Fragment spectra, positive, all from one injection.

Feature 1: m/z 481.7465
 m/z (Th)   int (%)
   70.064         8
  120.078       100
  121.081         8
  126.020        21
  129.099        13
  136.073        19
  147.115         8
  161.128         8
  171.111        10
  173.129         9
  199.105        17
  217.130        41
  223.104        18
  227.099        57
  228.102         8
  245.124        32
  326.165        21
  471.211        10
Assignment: Fragments with one fitting formula: 70.064 C4H8N+. Observed at 4.1 min.

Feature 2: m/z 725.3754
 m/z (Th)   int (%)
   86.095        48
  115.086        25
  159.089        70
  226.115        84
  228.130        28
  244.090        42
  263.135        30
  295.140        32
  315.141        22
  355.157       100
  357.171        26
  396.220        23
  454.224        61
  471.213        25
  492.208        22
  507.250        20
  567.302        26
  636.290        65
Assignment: Best ion formula, uncertain: C35H54N6NaO9+. Another ion of the same compound would help confirm this. (p = 0.52). Observed at 4.2 min.
Peaks: 636.290 C32H43N3NaO9+ loss of C3H11N3; 115.086 C5H11N2O+; 86.095 C5H12N+

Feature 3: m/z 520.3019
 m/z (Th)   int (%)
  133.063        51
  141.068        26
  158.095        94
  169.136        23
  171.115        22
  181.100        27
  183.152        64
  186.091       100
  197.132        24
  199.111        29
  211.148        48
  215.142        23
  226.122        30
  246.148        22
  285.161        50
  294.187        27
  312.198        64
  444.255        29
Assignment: Candidate ion formulas, none certain: C32H42NO5+ (score 0.23, explains 86%). Observed at 3.4 min.

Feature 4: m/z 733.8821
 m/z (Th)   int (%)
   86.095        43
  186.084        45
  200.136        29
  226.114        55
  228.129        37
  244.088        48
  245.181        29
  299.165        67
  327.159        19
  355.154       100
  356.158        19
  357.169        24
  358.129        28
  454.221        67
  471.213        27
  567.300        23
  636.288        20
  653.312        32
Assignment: Fragments with one fitting formula: 86.095 C5H12N+. Commonly read as 86.095 (leucine or isoleucine immonium), though other structures fit. Observed at 4.0 min.

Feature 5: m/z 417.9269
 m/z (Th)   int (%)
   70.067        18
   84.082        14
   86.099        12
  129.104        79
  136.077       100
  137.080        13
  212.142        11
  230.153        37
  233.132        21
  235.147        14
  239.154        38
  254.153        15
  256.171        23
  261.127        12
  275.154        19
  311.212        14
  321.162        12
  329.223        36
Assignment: Fragments with one fitting formula: 84.082 C5H10N+, 70.067 C4H8N+. Commonly read as 70.067 (proline immonium), though other structures fit. Observed at 3.6 min.

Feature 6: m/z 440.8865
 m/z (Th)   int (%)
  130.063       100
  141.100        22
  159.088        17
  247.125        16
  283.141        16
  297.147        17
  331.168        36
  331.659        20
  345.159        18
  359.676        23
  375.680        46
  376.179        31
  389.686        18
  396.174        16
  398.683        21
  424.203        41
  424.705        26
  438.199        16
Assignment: No confident match or formula. Observed at 4.3 min.

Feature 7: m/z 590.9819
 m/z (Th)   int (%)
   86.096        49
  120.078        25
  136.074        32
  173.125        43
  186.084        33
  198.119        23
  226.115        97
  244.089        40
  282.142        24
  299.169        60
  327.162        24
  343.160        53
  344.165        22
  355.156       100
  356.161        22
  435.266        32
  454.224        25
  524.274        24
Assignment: Fragments with one fitting formula: 86.096 C5H12N+. Commonly read as 86.096 (leucine or isoleucine immonium), though other structures fit. Observed at 4.2 min.

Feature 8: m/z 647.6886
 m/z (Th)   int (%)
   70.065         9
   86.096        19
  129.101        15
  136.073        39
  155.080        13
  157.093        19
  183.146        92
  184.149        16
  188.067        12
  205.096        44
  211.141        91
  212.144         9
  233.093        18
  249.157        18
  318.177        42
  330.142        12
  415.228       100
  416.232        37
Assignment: Fragments with one fitting formula: 86.096 C5H12N+, 70.065 C4H8N+. Commonly read as 86.096 (leucine or isoleucine immonium), though other structures fit. Observed at 3.9 min.

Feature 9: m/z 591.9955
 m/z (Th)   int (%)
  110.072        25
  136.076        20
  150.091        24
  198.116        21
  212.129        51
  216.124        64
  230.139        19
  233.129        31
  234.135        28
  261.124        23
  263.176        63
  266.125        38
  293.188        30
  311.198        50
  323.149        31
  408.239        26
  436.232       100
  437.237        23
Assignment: No confident match or formula. Observed at 3.7 min.

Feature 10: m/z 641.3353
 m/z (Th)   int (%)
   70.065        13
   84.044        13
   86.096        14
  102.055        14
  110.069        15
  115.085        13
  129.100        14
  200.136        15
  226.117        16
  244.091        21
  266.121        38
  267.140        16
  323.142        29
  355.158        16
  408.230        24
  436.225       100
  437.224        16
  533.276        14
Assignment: Fragments with one fitting formula: 115.085 C5H11N2O+, 102.055 C4H8NO2+, 86.096 C5H12N+, 70.065 C4H8N+. Candidate ion formulas, none certain: C26H45N10O9+ (score 0.12, explains 100%). Observed at 4.2 min.

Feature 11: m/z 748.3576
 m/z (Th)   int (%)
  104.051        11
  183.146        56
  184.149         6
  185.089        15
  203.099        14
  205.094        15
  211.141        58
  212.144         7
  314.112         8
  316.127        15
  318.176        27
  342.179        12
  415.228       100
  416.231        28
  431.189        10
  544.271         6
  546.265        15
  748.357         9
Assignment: Likely formula C35H53N7O9S ([M+H]+, ion C35H54N7O9S+). This scan alone may not settle the call. (p = 0.80). Observed at 3.9 min.
Peaks: 211.141 C6H19N4O4+; 104.051 C4H10NS+
Structure candidates for C35H53N7O9S [M+H]+, most likely first: 0.40 CSCCC(NC(=O)C(NC(=O)C(N)C(C)O)C(C)O)C(=O)N1CCCC1C(=O)NC(CC(C)C)C(=O)NC(Cc1c[nH]c2ccccc12)C(=O)O; 0.04 CCC(C)C(NC(=O)C1CCCN1C(=O)C(CCSC)NC(=O)C(NC(=O)C(N)C(C)O)C(C)O)C(=O)NC(Cc1c[nH]c2ccccc12)C(=O)O (in silico); 0.56 something else

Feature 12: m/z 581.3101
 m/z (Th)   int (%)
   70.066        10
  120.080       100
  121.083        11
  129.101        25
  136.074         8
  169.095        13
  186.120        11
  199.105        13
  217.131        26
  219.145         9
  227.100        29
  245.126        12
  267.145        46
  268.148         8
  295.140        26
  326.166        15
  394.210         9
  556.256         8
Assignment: Fragments with one fitting formula: 70.066 C4H8N+. Observed at 4.2 min.

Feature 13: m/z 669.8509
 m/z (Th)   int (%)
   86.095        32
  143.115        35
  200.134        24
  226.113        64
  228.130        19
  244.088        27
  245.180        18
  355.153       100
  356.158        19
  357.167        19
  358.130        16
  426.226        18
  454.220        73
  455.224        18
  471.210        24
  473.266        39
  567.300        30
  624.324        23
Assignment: Fragments with one fitting formula: 86.095 C5H12N+. Commonly read as 86.095 (leucine or isoleucine immonium), though other structures fit. Observed at 4.0 min.

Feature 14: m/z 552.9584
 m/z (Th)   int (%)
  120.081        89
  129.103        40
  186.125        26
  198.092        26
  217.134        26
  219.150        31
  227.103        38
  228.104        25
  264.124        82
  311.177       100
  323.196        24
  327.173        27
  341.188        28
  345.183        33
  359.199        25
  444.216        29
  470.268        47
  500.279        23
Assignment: Not annotated. Observed at 3.7 min.

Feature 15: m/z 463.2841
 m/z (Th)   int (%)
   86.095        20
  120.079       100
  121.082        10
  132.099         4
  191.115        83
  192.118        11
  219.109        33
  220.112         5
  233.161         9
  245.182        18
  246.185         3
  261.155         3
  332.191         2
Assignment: Likely formula C24H38N4O5 ([M+H]+, ion C24H39N4O5+). Likely class: Polypeptides. This scan alone may not settle the call. (p = 0.82). Observed at 3.9 min.
Peaks: 233.161 C9H21N4O3+; 219.109 C7H15N4O4+; 86.095 C5H12N+
Structure candidates for C24H38N4O5 [M+H]+, most likely first: 0.07 CC(C)CC(NC(=O)C(CC(C)C)NC(=O)C(Cc1ccccc1)NC(=O)C(C)N)C(=O)O (in silico); 0.03 CCC(C)C(NC(=O)C(CC(C)C)NC(=O)C(Cc1ccccc1)NC(=O)C(C)N)C(=O)O (in silico); 0.90 something else

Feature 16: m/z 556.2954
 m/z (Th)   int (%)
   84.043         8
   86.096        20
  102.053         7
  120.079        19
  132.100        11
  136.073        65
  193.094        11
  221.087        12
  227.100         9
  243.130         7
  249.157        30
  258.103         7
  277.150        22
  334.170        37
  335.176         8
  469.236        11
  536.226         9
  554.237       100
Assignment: Best ion formula, uncertain: C26H47NNaO8S+. Another ion of the same compound would help confirm this. (p = 0.52). Observed at 4.4 min.
Peaks: 334.170 C15H28NO5S+; 136.073 C6H11NNaO+; 132.100 C6H14NO2+; 102.053 C4H8NO2+; 86.096 C5H12N+

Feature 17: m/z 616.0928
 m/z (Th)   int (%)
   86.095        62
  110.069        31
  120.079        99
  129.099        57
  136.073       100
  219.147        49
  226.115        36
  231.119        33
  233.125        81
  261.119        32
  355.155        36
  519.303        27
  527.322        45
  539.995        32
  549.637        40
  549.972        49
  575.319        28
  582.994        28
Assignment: Fragments with one fitting formula: 86.095 C5H12N+. Commonly read as 86.095 (leucine or isoleucine immonium), though other structures fit. Observed at 3.9 min.

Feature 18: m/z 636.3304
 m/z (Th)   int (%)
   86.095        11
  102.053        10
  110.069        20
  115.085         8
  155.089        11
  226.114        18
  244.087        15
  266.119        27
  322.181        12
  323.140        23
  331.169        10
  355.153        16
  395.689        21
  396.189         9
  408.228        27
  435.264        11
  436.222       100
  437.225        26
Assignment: Fragments with one fitting formula: 115.085 C5H11N2O+, 102.053 C4H8NO2+, 86.095 C5H12N+. Observed at 4.0 min.

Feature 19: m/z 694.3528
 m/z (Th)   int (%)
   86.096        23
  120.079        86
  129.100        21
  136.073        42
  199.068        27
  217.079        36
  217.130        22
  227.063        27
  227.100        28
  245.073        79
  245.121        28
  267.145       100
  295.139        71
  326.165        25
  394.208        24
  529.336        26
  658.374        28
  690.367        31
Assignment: Neutral losses: HCl to 658.374. Fragments with one fitting formula: 86.096 C5H12N+. Commonly read as 86.096 (leucine or isoleucine immonium), though other structures fit. Observed at 4.5 min.

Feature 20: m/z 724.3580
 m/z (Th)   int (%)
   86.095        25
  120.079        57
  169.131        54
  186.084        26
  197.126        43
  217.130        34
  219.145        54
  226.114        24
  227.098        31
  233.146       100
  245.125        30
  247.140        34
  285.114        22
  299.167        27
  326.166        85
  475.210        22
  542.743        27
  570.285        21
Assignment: Fragments with one fitting formula: 86.095 C5H12N+. Commonly read as 86.095 (leucine or isoleucine immonium), though other structures fit. Observed at 3.9 min.

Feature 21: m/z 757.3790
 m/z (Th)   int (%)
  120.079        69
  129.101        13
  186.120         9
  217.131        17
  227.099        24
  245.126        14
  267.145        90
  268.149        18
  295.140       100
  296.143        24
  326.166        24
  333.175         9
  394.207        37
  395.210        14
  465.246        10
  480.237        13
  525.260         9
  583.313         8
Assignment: Not annotated. Observed at 4.3 min.

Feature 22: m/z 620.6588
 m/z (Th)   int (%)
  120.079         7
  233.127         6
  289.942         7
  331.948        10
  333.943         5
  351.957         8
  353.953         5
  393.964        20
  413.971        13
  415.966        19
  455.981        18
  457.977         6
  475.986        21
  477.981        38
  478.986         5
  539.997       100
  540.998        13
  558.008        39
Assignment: Likely inorganic or metal-containing ion. (p = 0.80). Observed at 4.4 min.

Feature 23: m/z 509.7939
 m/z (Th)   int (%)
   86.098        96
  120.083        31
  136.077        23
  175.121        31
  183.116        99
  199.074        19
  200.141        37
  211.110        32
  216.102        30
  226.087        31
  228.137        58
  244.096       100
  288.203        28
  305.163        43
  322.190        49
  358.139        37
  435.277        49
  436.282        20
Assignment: Fragments with one fitting formula: 86.098 C5H12N+. Commonly read as 86.098 (leucine or isoleucine immonium), though other structures fit. Observed at 3.7 min.

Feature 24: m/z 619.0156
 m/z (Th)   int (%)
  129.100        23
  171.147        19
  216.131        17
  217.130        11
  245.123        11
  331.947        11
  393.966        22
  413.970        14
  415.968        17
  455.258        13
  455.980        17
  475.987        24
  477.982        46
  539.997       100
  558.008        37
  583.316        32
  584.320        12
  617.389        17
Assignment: No confident match or formula. Observed at 3.9 min.

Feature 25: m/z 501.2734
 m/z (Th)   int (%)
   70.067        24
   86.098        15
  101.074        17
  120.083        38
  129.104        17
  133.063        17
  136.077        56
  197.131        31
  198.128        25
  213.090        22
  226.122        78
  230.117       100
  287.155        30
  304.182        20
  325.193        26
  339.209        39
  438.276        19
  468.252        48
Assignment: Fragments with one fitting formula: 86.098 C5H12N+, 70.067 C4H8N+. Commonly read as 86.098 (leucine or isoleucine immonium), 70.067 (proline immonium), though other structures fit. Observed at 3.6 min.

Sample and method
Sample origin: Mus musculus
Instrument: impact
Method: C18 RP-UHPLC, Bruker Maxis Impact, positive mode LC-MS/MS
